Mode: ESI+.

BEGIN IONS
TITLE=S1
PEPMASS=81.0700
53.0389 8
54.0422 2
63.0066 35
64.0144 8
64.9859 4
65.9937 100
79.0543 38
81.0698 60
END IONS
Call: Composition C6H9+; not identified further. Possibly formed in the source. Retention time: 27.2 min.

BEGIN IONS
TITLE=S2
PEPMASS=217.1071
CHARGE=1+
55.0544 3
83.0492 6 C5H7O+
83.0856 6 C6H11+
85.0649 5 C5H9O+
87.0442 4
89.0235 3
89.0598 4 C4H9O2+
101.0599 5 C5H9O2+
111.0442 26 C6H7O2+
127.0755 4
129.0547 8 C6H9O3+ loss of C4H8O2
155.0704 100 C8H11O3+ loss of C2H6O2
170.9141 3
173.0811 24 C8H13O4+ loss of C2H4O
188.9249 12
199.0967 5 C10H15O4+ loss of H2O
202.9402 7
217.1069 61 precursor
END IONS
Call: C10H17O5+; most likely C10H16O5 as [M+H]+. No structure assigned. Confidence 0.81. Retention time: 27.2 min.
Possible structures (probability): Lactone G (AA-DEG), O=C1CCCCC(=O)OCCOCCO1 as [M+H]+, p=21%; bis(2-hydroxyethyl) hexanedioate, O=C(CCCCC(=O)OCCO)OCCO as [M+H-H2O]+, p=6%; not listed, p=73%

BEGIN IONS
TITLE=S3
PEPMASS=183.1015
57.0701 20 C4H9+
81.0700 25 C6H9+
95.0857 33 C7H11+ loss of C3H4O3
98.9843 23
99.0443 48 C5H7O2+ loss of C5H8O
104.9634 19
105.0338 35 C7H5O+ loss of C3H10O2
109.1013 20 C8H13+ loss of C2H2O3
123.0806 51 C8H11O+ loss of C2H4O2
130.9821 42
137.0963 41 C9H13O+ loss of CH2O2
144.9976 68
150.9511 19
155.1067 20 C9H15O2+ loss of CO
165.0911 38 C10H13O2+ loss of H2O
169.0350 26
171.0135 38
183.1020 100 precursor
END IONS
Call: C10H15O3+; most likely C10H14O3 as [M+H]+. No structure assigned. Confidence 0.72. Retention time: 27.3 min.

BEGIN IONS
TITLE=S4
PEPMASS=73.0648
53.0026 6
53.0389 3
55.0545 96 C4H7+ loss of H2O
58.0415 3
73.0649 100 precursor
END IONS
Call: C4H9O+; most likely C4H8O as [M+H]+. No structure assigned. Class: Organooxygen compounds. Confidence 0.95. Retention time: 27.3 min.
Possible structures for C4H8O [M+H]+ (probability): Butanone, CCC(C)=O, p=47%; 2-methylpropanal, CC(C)C=O, p=11%; not listed, p=42%

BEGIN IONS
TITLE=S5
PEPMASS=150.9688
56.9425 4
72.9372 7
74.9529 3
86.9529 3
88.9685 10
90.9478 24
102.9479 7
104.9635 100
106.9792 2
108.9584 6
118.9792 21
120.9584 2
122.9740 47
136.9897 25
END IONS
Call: Reads as inorganic or metal-containing ion. Confidence 0.80. Retention time: 27.3 min.

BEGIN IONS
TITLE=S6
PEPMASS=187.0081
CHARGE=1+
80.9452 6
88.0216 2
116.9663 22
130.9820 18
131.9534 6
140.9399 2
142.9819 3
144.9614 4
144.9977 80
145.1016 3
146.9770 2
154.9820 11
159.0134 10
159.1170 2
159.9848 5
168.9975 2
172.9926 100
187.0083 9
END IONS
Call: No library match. No formula scored well. Neutral losses: CH4O to 154.9820, C2H2O to 144.9977. Retention time: 27.3 min.

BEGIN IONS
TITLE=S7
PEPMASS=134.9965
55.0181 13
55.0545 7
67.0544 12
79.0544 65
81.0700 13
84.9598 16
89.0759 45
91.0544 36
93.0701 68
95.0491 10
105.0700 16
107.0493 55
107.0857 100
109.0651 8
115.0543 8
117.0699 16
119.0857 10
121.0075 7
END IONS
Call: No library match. No formula scored well. Fragments with one fitting formula: 55.0181 C3H3O+. Retention time: 27.3 min.

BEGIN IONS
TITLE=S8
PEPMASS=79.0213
61.0108 21 C2H5S+ loss of H2O
62.0187 5
62.9901 2
63.9979 61
79.0212 100 precursor
END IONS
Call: Best structure, with high confidence: Dimethyl sulfoxide, C[S+](C)[O-] (C2H6OS, [M+H]+). Confidence 0.90. Retention time: 27.3 min.
Possible structures for C2H6OS [M+H]+ (probability): Dimethyl sulfoxide, C[S+](C)[O-], p=90%; not listed, p=10%

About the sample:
Mass spectrometer: Q Exactive HF
Method: LC-HRMS Q Exactive HF, positive mode
Setting: river, Luxembourg monitoring
Material: river surface water
Extract: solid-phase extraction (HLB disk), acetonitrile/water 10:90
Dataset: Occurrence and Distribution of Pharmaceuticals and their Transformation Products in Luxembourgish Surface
